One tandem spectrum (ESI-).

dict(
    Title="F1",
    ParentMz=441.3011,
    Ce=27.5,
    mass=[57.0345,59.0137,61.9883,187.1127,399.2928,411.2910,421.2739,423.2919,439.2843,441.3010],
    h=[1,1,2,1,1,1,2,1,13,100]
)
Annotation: The ion is C28H41O4-.
